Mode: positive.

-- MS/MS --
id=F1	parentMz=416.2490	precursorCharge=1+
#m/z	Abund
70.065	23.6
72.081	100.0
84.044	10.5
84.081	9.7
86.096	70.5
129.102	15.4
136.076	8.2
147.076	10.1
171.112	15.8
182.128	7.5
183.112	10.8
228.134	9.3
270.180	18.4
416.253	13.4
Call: [M+H]+ of C18H33N5O6; a weak lead is CCC(C)C(N)C(=O)NCC(=O)NC(C(=O)NC(C)C(=O)NCC(=O)O)C(C)C or something close to it. Observed at 1.8 min.
Chance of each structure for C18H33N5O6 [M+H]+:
- CCC(C)C(N)C(=O)NCC(=O)NC(C(=O)NC(C)C(=O)NCC(=O)O)C(C)C: 0.51
- not listed: 0.49
Peak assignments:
- 70.065 C4H8N+
- 72.081 C4H10N+
- 84.044 C4H6NO+
- 84.081 C5H10N+
- 86.096 C5H12N+
- 129.102 C6H13N2O+
- 136.076 C8H10NO+
- 147.076 C5H11N2O3+
- 171.112 C8H15N2O2+
- 182.128 C9H16N3O+
- 183.112 C9H15N2O2+
- 228.134 C10H18N3O3+
- 270.180 C13H24N3O3+
- 416.253 C18H34N5O6+ (precursor)

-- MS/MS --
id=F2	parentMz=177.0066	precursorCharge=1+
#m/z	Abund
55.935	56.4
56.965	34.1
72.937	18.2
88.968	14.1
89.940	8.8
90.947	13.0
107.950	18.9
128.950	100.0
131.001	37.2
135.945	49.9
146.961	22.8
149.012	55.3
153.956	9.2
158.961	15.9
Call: Likely inorganic or metal-containing ion. Observed at 1.8 min.

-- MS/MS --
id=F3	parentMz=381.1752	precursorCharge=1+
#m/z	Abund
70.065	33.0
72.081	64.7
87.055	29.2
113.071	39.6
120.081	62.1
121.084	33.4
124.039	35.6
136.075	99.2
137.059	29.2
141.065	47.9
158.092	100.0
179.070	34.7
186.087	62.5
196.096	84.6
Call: Best ion formula, uncertain: C17H25N4O6+. A better scan would help confirm this. Observed at 1.9 min.
Chance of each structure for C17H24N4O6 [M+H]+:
- Gln-Ser-Phe, NC(=O)CCC(N)C(=O)NC(CO)C(=O)NC(Cc1ccccc1)C(=O)O: 0.48
- not listed: 0.52
Peak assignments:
- 70.065 C4H8N+
- 72.081 C4H10N+
- 87.055 C3H7N2O+
- 113.071 C5H9N2O+
- 120.081 C8H10N+
- 124.039 C6H6NO2+
- 136.075 C8H10NO+
- 137.059 C8H9O2+
- 141.065 C6H9N2O2+
- 158.092 C6H12N3O2+
- 179.070 C10H11O3+
- 186.087 C7H12N3O3+
- 196.096 C10H14NO3+

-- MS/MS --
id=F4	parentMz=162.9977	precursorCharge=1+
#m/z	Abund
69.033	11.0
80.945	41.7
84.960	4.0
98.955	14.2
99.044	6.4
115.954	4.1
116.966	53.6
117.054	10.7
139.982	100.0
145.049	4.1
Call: Likely inorganic or metal-containing ion. A better scan would help confirm this. Observed at 1.9 min.

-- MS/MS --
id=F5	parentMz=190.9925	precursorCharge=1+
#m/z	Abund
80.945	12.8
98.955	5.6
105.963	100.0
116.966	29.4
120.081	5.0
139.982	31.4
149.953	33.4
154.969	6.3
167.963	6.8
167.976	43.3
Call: Likely inorganic or metal-containing ion. Observed at 1.9 min.

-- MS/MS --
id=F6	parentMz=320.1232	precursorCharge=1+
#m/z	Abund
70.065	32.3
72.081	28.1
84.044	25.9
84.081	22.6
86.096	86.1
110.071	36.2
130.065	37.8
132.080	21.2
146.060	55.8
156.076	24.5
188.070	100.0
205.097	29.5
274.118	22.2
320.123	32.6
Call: [M+H]+ of C15H17N3O5; a weak lead is aspartyltryptophan, NC(CC(=O)O)C(=O)NC(Cc1c[nH]c2ccccc12)C(=O)O or something close to it. Observed at 1.9 min.
Chance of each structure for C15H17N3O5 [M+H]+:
- aspartyltryptophan, NC(CC(=O)O)C(=O)NC(Cc1c[nH]c2ccccc12)C(=O)O: 0.70
- NC(CC(=O)NC(Cc1c[nH]c2ccccc12)C(=O)O)C(=O)O: 0.03
- not listed: 0.27
Peak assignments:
- 70.065 C4H8N+
- 72.081 C4H10N+
- 84.044 C4H6NO+
- 84.081 C5H10N+
- 86.096 C5H12N+
- 110.071 C5H8N3+
- 130.065 C9H8N+
- 132.080 C9H10N+
- 146.060 C9H8NO+
- 156.076 C6H10N3O2+
- 188.070 C11H10NO2+
- 205.097 C11H13N2O2+
- 274.118 C14H16N3O3+ (CH2O2 lost)
- 320.123 C15H18N3O5+ (precursor)

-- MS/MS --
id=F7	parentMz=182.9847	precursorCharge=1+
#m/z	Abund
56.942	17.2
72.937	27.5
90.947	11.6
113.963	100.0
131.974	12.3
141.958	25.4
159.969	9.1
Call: Likely inorganic or metal-containing ion. Observed at 1.9 min.

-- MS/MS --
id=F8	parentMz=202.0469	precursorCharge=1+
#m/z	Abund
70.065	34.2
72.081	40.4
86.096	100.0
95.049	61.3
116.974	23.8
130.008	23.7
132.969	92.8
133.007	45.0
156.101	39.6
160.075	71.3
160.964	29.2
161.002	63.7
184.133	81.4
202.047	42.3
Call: Ion formula C9H9NNaO3+; adduct and structure open. Another ion of the same compound would help confirm this. Much of the strong signal is not assigned to this ion. Observed at 1.9 min.

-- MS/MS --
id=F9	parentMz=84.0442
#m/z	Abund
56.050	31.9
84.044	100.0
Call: Likely formula C4H5NO ([M+H]+, ion C4H6NO+). Observed at 1.9 min.
Peak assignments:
- 56.050 C3H6N+ (CO lost)
- 84.044 C4H6NO+ (precursor)

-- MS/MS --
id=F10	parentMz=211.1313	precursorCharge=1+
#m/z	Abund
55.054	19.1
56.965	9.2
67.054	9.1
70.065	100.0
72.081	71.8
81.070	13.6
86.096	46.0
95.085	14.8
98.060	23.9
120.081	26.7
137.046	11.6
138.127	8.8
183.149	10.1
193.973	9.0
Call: Small ions: 138.127 C9H16N+, 95.085 C7H11+, 86.096 C5H12N+, 81.070 C6H9+, 72.081 C4H10N+, 67.054 C5H7+, 55.054 C4H7+. Often a marker: 86.096 (leucine or isoleucine immonium); isomers are possible. Formula: undetermined. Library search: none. Observed at 1.9 min.

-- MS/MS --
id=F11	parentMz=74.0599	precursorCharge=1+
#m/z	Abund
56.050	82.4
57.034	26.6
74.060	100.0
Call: [M+H]+ of C3H7NO; best candidate, uncertain: Aminoacetone, CC(=O)CN. Observed at 2.0 min.
Chance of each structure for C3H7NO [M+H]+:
- Aminoacetone, CC(=O)CN: 0.52
- not listed: 0.48
Peak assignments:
- 56.050 C3H6N+ (H2O lost)
- 57.034 C3H5O+ (NH3 lost)
- 74.060 C3H8NO+ (precursor)

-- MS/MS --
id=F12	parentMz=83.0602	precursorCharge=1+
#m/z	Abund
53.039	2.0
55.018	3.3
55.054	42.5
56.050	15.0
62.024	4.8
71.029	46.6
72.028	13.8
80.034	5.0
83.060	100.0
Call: Likely formula C4H6N2 ([M+H]+, ion C4H7N2+). Observed at 2.0 min.

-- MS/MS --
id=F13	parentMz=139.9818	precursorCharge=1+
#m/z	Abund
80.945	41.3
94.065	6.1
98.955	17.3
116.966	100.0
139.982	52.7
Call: Likely inorganic or metal-containing ion. Observed at 2.0 min.

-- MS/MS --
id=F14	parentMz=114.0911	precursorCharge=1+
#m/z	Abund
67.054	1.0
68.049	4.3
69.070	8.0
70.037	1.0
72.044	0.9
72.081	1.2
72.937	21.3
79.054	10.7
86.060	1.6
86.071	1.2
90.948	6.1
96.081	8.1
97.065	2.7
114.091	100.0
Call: [M+H]+ of C6H11NO; best candidate, uncertain: Caprolactam, OC1=NCCCCC1. Observed at 2.0 min.
Chance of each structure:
- Caprolactam, OC1=NCCCCC1 as [M+H]+: 0.53
- Aminocaproic acid, NCCCCCC(=O)O as [M+H-H2O]+: 0.04
- not listed: 0.43
Peak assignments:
- 67.054 C5H7+ (CH5NO lost)
- 68.049 C4H6N+ (C2H6O lost)
- 69.070 C5H9+ (CH3NO lost)
- 72.044 C3H6NO+ (C3H6 lost)
- 72.081 C4H10N+ (C2H2O lost)
- 79.054 C6H7+ (H2O + NH3 lost)
- 86.060 C4H8NO+ (C2H4 lost)
- 96.081 C6H10N+ (H2O lost)
- 97.065 C6H9O+ (NH3 lost)
- 114.091 C6H12NO+ (precursor)

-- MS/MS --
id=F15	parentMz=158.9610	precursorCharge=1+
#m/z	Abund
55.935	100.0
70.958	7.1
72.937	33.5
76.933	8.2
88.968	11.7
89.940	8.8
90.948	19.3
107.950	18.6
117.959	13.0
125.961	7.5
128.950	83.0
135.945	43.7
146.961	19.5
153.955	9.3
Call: Likely inorganic or metal-containing ion. Observed at 2.0 min.

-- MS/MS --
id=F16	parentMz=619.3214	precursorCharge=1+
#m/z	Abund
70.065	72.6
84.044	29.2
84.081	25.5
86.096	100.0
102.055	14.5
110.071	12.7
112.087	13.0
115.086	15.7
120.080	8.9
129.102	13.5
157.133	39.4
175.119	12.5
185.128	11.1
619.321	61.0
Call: Small ions: 157.133 C8H17N2O+, 129.102 C6H13N2O+, 120.080 C8H10N+, 115.086 C5H11N2O+, 112.087 C5H10N3+, 110.071 C5H8N3+, 102.055 C4H8NO2+, 86.096 C5H12N+, 84.081 C5H10N+, 84.044 C4H6NO+, 70.065 C4H8N+. Often a marker: 86.096 (leucine or isoleucine immonium), 84.081 (lysine or pipecolate immonium), 84.044 (glutamate or glutamine fragment); isomers are possible. Formula: undetermined. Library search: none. Observed at 2.1 min.

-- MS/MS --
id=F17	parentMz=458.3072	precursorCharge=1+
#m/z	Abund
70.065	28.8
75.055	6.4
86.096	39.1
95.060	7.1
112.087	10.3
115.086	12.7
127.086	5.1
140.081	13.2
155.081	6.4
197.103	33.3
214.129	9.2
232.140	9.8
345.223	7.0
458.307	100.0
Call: Likely formula C20H39N7O5 ([M+H]+, ion C20H40N7O5+). Observed at 2.1 min.
Peak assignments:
- 70.065 C4H8N+
- 75.055 C2H7N2O+
- 86.096 C5H12N+
- 95.060 C5H7N2+
- 112.087 C5H10N3+
- 115.086 C5H11N2O+
- 127.086 C6H11N2O+
- 140.081 C6H10N3O+
- 155.081 C7H11N2O2+
- 197.103 C8H13N4O2+
- 214.129 C8H16N5O2+
- 232.140 C8H18N5O3+
- 345.223 C14H29N6O4+
- 458.307 C20H40N7O5+ (precursor)

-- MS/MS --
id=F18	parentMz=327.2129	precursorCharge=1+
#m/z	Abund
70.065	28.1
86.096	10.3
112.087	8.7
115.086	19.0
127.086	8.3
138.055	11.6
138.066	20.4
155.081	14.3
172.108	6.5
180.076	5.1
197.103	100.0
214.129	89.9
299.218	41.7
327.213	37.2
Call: Neutral losses: CO to 299.218. Small ions: 172.108 C7H14N3O2+, 138.066 C6H8N3O+, 127.086 C6H11N2O+, 115.086 C5H11N2O+, 112.087 C5H10N3+, 86.096 C5H12N+, 70.065 C4H8N+. Often a marker: 70.065 (proline immonium); isomers are possible. Candidate ion formulas, none certain: C14H27N6O3+ 0.35. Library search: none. Observed at 2.1 min.

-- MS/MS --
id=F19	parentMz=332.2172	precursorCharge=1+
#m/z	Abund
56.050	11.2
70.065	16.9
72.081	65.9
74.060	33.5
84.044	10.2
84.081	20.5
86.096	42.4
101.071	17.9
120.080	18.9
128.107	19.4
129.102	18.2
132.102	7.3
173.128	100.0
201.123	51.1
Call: Likely formula C15H29N3O5 ([M+H]+, ion C15H30N3O5+). Observed at 2.2 min.
Chance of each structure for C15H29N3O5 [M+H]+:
- Thr-Val-Leu, CC(C)CC(NC(=O)C(NC(=O)C(N)C(C)O)C(C)C)C(=O)O: 0.20
- Thr-Val-Ile, CCC(C)C(NC(=O)C(NC(=O)C(N)C(C)O)C(C)C)C(=O)O: 0.14
- not listed: 0.66
Peak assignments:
- 56.050 C3H6N+
- 70.065 C4H8N+
- 72.081 C4H10N+
- 74.060 C3H8NO+
- 84.044 C4H6NO+
- 84.081 C5H10N+
- 86.096 C5H12N+
- 101.071 C4H9N2O+
- 120.080 C8H10N+
- 128.107 C7H14NO+
- 129.102 C6H13N2O+
- 132.102 C6H14NO2+
- 173.128 C8H17N2O2+
- 201.123 C9H17N2O3+

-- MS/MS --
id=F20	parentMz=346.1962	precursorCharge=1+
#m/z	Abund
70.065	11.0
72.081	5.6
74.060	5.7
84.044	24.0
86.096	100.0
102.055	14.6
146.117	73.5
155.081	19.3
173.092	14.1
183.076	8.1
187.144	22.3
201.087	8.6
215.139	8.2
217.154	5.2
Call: Likely formula C15H27N3O6 ([M+H]+, ion C15H28N3O6+). A better scan would help confirm this. Observed at 2.2 min.
Chance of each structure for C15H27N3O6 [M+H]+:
- Val-Asp-Ile, CCC(C)C(NC(=O)C(CC(=O)O)NC(=O)C(N)C(C)C)C(=O)O: 0.15
- not listed: 0.85
Peak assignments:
- 70.065 C4H8N+
- 72.081 C4H10N+
- 74.060 C3H8NO+
- 84.044 C4H6NO+
- 86.096 C5H12N+
- 102.055 C4H8NO2+
- 146.117 C7H16NO2+
- 155.081 C7H11N2O2+
- 173.092 C7H13N2O3+
- 183.076 C8H11N2O3+
- 187.144 C9H19N2O2+
- 201.087 C8H13N2O4+
- 215.139 C10H19N2O3+
- 217.154 C10H21N2O3+

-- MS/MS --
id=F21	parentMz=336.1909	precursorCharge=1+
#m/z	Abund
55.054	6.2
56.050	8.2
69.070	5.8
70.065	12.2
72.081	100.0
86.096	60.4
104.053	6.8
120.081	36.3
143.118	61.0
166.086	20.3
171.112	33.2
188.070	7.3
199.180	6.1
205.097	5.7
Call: [M+H]+ of C17H25N3O4; a weak lead is Val-Ala-Phe, CC(NC(=O)C(N)C(C)C)C(=O)NC(Cc1ccccc1)C(=O)O or something close to it. Observed at 2.2 min.
Chance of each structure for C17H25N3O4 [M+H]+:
- Val-Ala-Phe, CC(NC(=O)C(N)C(C)C)C(=O)NC(Cc1ccccc1)C(=O)O: 0.34
- Ala-Val-Phe, CC(N)C(=O)NC(C(=O)NC(Cc1ccccc1)C(=O)O)C(C)C: 0.11
- Gly-Leu-Phe, CC(C)CC(NC(=O)CN)C(=O)NC(Cc1ccccc1)C(=O)O: 0.05
- not listed: 0.50
Peak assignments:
- 55.054 C4H7+
- 56.050 C3H6N+
- 69.070 C5H9+
- 70.065 C4H8N+
- 72.081 C4H10N+
- 86.096 C5H12N+
- 120.081 C8H10N+
- 143.118 C7H15N2O+
- 166.086 C9H12NO2+
- 171.112 C8H15N2O2+
- 188.070 C11H10NO2+
- 199.180 C11H23N2O+
- 205.097 C11H13N2O2+

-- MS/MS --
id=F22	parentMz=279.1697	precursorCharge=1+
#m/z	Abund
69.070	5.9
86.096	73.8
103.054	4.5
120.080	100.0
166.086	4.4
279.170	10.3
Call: [M+H]+ of C15H22N2O3; a weak lead is H-Phe-Leu-OH, CC(C)CC(NC(=O)C(N)Cc1ccccc1)C(=O)O or something close to it. Observed at 2.3 min.
Peak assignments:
- 69.070 C5H9+
- 86.096 C5H12N+
- 103.054 C8H7+
- 120.080 C8H10N+
- 166.086 C9H12NO2+
- 279.170 C15H23N2O3+ (precursor)

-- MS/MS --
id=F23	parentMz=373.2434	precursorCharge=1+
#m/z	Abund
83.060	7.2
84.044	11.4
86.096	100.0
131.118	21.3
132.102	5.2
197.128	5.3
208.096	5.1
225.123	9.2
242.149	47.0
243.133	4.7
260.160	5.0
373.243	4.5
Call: [M+H]+ of C17H32N4O5; a weak lead is Gln-Leu-Ile, CCC(C)C(NC(=O)C(CC(C)C)NC(=O)C(N)CCC(N)=O)C(=O)O or something close to it. Observed at 2.3 min.
Peak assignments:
- 83.060 C4H7N2+
- 84.044 C4H6NO+
- 86.096 C5H12N+
- 131.118 C6H15N2O+
- 132.102 C6H14NO2+
- 197.128 C10H17N2O2+
- 225.123 C11H17N2O3+
- 242.149 C11H20N3O3+
- 243.133 C11H19N2O4+
- 260.160 C11H22N3O4+
- 373.243 C17H33N4O5+ (precursor)

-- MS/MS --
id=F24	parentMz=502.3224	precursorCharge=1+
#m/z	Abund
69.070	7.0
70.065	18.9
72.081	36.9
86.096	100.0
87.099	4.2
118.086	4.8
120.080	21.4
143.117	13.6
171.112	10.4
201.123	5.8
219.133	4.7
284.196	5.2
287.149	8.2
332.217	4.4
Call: Likely formula C23H43N5O7 ([M+H]+, ion C23H44N5O7+). Observed at 2.4 min.
Peak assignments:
- 69.070 C5H9+
- 70.065 C4H8N+
- 72.081 C4H10N+
- 86.096 C5H12N+
- 118.086 C5H12NO2+
- 120.080 C8H10N+
- 143.117 C7H15N2O+
- 171.112 C8H15N2O2+
- 201.123 C9H17N2O3+
- 219.133 C9H19N2O4+
- 284.196 C14H26N3O3+
- 287.149 C14H23O6+
- 332.217 C15H30N3O5+

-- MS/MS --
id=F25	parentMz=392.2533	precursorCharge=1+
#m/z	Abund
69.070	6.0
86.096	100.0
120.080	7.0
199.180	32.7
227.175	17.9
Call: [M+H]+ of C21H33N3O4; a weak lead is Leu-Leu-Phe, CC(C)CC(N)C(=O)NC(CC(C)C)C(=O)NC(Cc1ccccc1)C(=O)O or something close to it. Likely class: Polypeptides. Observed at 2.4 min.
Chance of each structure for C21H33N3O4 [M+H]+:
- Leu-Leu-Phe, CC(C)CC(N)C(=O)NC(CC(C)C)C(=O)NC(Cc1ccccc1)C(=O)O: 0.21
- Ile-Leu-Phe, CCC(C)C(N)C(=O)NC(CC(C)C)C(=O)NC(Cc1ccccc1)C(=O)O: 0.05
- Leu-Ile-Phe, CCC(C)C(NC(=O)C(N)CC(C)C)C(=O)NC(Cc1ccccc1)C(=O)O: 0.05
- Ile-Ile-Phe, CCC(C)C(N)C(=O)NC(C(=O)NC(Cc1ccccc1)C(=O)O)C(C)CC: 0.04
- not listed: 0.65
Peak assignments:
- 69.070 C5H9+
- 86.096 C5H12N+
- 120.080 C8H10N+
- 199.180 C11H23N2O+
- 227.175 C12H23N2O2+

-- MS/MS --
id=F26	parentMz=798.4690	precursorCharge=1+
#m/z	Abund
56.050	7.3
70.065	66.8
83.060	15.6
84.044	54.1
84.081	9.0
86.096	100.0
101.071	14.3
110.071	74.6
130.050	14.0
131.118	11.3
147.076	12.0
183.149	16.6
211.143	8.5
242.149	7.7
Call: Best ion formula, uncertain: C36H64N9O11+. Observed at 2.4 min.
Peak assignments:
- 56.050 C3H6N+
- 70.065 C4H8N+
- 83.060 C4H7N2+
- 84.044 C4H6NO+
- 84.081 C5H10N+
- 86.096 C5H12N+
- 101.071 C4H9N2O+
- 110.071 C5H8N3+
- 130.050 C5H8NO3+
- 131.118 C6H15N2O+
- 147.076 C5H11N2O3+
- 183.149 C10H19N2O+
- 211.143 C11H19N2O2+
- 242.149 C11H20N3O3+

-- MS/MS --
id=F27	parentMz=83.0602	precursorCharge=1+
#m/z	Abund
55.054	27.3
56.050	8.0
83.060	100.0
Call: Likely formula C4H6N2 ([M+H]+, ion C4H7N2+). Observed at 2.5 min.

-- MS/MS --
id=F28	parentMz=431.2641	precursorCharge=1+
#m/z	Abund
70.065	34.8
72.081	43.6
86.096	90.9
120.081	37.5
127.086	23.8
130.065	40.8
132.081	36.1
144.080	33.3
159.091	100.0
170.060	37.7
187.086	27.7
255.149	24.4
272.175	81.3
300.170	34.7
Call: [M+H]+ of C23H34N4O4; a weak lead is CCC(C)C(NC(=O)C(NC(=O)C(N)Cc1c[nH]c2ccccc12)C(C)CC)C(=O)O or something close to it. Observed at 2.5 min.
Chance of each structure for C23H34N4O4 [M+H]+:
- CCC(C)C(NC(=O)C(NC(=O)C(N)Cc1c[nH]c2ccccc12)C(C)CC)C(=O)O: 0.15
- CCC(C)C(NC(=O)C(N)Cc1c[nH]c2ccccc12)C(=O)NC(CC(C)C)C(=O)O: 0.07
- not listed: 0.78
Peak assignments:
- 70.065 C4H8N+
- 72.081 C4H10N+
- 86.096 C5H12N+
- 120.081 C8H10N+
- 127.086 C6H11N2O+
- 130.065 C9H8N+
- 132.081 C9H10N+
- 144.080 C10H10N+
- 159.091 C10H11N2+
- 170.060 C11H8NO+
- 187.086 C11H11N2O+
- 255.149 C16H19N2O+
- 272.175 C16H22N3O+
- 300.170 C17H22N3O2+

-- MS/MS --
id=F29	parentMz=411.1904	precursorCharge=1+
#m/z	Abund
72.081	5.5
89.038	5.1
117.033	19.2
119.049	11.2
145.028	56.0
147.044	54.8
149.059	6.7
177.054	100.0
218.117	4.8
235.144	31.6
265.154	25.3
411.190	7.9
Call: [M+H]+ of C23H26N2O5, probably COc1cc(C=CC(=O)NCCCCNC(=O)C=Cc2ccc(O)cc2)ccc1O. Likely class: Cinnamic acids and derivatives. Observed at 2.5 min.
Chance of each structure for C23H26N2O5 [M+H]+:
- COc1cc(C=CC(=O)NCCCCNC(=O)C=Cc2ccc(O)cc2)ccc1O: 0.73
- Coumaroyl feruloylputrescine, COc1cc(C=CC(=O)N(CCCCN)C(=O)C=Cc2ccc(O)cc2)ccc1O: 0.04
- not listed: 0.23
Peak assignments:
- 72.081 C4H10N+
- 89.038 C7H5+
- 117.033 C8H5O+
- 119.049 C8H7O+ from *C=Cc1ccc(O)cc1
- 145.028 C9H5O2+
- 147.044 C9H7O2+ coumaroyl acylium
- 149.059 C9H9O2+
- 177.054 C10H9O3+ feruloyl acylium
- 218.117 C13H16NO2+ from *CCCCNC(=O)C=Cc1ccc(O)cc1
- 235.144 C13H19N2O2+ from *NCCCCNC(=O)C=Cc1ccc(O)cc1
- 265.154 C14H21N2O3+
- 411.190 C23H27N2O5+ (precursor)

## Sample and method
Sample origin: Mus musculus
MS platform: Q Exactive
This injection: method: C8 reverse phase, positive ESI, Q Exactive Plus, ddMS2; material: stomach tissue
Title: Mice GIMap Stomach Positive
